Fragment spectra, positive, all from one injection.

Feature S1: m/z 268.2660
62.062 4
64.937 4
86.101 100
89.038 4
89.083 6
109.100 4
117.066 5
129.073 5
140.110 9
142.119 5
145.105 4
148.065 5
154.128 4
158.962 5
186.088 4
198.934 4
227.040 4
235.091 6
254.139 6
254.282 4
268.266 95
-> Best ion formula, uncertain: C17H34NO+. A better scan would help confirm this. RT = 9.2 min

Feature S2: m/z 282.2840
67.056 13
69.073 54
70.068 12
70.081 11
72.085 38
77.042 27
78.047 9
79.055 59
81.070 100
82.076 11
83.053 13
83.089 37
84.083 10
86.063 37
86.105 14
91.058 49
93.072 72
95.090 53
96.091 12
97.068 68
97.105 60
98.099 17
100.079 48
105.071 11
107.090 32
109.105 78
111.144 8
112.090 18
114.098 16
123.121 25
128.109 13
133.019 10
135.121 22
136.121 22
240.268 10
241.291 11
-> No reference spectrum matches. No formula scored well. Fragments with one fitting formula: 81.070 C6H9+, 79.055 C6H7+. RT = 9.4 min

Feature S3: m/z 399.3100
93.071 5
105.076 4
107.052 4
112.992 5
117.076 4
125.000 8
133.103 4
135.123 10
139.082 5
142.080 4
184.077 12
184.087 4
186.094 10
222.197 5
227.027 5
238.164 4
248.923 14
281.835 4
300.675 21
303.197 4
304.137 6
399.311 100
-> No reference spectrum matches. No formula scored well. Fragments with one fitting formula: 133.103 C10H13+, 93.071 C7H9+. RT = 8.4 min

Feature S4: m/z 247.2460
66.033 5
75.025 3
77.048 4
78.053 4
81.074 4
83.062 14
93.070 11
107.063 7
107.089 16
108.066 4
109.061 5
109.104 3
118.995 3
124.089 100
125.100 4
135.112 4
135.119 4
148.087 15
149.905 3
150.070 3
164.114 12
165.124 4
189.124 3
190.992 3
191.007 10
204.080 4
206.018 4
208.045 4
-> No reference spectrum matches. No formula scored well. RT = 9.4 min

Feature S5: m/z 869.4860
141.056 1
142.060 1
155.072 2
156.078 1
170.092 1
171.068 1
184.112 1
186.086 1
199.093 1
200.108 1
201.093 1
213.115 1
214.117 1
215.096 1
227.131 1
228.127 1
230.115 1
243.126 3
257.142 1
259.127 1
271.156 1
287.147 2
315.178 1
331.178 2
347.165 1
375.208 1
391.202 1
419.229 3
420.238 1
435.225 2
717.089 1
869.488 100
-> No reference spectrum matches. No formula scored well. Fragments with one fitting formula: 156.078 C6H10N3O2+, 141.056 C7H9O3+. RT = 7.9 min

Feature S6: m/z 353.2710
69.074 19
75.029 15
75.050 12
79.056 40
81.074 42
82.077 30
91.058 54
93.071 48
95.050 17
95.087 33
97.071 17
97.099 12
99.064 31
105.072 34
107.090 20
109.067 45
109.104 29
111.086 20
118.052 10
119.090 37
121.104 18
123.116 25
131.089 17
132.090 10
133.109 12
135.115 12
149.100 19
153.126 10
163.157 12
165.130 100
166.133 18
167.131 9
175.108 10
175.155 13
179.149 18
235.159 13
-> Best ion formula, uncertain: C21H37O4+. Much of the strong signal is not assigned to this ion. RT = 9.4 min

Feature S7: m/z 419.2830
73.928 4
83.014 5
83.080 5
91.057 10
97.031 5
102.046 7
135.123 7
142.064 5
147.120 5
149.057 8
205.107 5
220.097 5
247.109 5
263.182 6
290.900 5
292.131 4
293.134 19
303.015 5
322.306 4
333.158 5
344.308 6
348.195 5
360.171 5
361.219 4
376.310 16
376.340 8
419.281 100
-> Best ion formula, uncertain: C25H39O5+. A better scan would help confirm this. RT = 7.1 min

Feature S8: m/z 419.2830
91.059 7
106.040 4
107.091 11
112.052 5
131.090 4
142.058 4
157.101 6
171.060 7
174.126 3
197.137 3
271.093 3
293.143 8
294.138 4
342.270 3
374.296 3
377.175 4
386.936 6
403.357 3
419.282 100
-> Best ion formula, uncertain: C25H39O5+. A better scan would help confirm this. RT = 7.1 min

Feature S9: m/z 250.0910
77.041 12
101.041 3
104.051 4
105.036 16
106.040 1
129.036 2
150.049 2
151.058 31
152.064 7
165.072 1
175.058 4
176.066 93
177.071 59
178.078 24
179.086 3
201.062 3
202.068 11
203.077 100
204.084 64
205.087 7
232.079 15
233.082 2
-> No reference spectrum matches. No formula scored well. Precursor loses H2O to 232.079, CH2O2 to 204.084. RT = 9.6 min

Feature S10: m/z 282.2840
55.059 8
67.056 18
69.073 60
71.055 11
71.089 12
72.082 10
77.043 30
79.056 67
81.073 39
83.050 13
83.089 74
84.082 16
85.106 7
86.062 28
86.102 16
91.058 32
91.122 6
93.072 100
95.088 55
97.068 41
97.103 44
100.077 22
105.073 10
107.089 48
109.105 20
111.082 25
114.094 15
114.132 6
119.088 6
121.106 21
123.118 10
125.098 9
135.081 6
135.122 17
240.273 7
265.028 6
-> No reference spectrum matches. No formula scored well. Fragments with one fitting formula: 72.082 C4H10N+. RT = 9.4 min

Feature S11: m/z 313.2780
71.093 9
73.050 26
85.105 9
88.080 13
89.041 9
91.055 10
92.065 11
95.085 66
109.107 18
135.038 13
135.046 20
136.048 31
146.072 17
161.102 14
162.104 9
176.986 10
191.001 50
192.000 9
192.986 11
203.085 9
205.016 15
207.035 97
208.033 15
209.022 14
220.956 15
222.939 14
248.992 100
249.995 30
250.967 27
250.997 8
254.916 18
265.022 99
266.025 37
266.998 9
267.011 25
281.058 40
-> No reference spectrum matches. No formula scored well. Fragments with one fitting formula: 95.085 C7H11+, 91.055 C7H7+. RT = 9.4 min

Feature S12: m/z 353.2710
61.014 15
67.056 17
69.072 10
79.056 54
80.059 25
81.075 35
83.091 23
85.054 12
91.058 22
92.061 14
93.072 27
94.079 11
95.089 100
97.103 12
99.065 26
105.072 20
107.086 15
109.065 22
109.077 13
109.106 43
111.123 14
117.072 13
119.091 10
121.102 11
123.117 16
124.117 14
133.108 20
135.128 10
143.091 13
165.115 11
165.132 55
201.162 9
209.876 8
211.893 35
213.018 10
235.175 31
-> The ion is C21H37O4+. Much of the strong signal is not assigned to this ion. RT = 9.4 min

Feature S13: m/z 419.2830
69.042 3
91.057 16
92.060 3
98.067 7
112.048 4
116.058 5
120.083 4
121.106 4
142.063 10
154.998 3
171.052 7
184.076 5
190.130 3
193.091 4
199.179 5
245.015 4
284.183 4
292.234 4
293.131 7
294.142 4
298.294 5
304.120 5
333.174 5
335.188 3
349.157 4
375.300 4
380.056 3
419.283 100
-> Best ion formula, uncertain: C25H39O5+. A better scan would help confirm this. RT = 7.0 min

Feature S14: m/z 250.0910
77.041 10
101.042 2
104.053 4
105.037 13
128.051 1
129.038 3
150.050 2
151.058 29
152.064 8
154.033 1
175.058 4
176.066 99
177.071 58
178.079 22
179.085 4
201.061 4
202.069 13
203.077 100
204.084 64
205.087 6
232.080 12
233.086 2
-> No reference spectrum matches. No formula scored well. Precursor loses H2O to 232.080, CH2O2 to 204.084. RT = 9.6 min

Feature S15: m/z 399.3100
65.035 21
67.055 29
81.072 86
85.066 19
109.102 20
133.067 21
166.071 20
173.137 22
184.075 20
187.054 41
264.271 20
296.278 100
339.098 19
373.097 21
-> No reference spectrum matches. No formula scored well. Fragments with one fitting formula: 109.102 C8H13+, 85.066 C5H9O+, 67.055 C5H7+. RT = 8.4 min

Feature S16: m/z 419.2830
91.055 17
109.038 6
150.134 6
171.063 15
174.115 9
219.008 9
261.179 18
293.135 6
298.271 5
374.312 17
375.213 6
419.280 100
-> Best ion formula, uncertain: C25H39O5+. A better scan would help confirm this. RT = 7.1 min

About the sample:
Instrument: Xevo G2 Q-Tof
Preparation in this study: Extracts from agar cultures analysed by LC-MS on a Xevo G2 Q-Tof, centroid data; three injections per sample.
Medium: PDA
Run type: medium control
Project: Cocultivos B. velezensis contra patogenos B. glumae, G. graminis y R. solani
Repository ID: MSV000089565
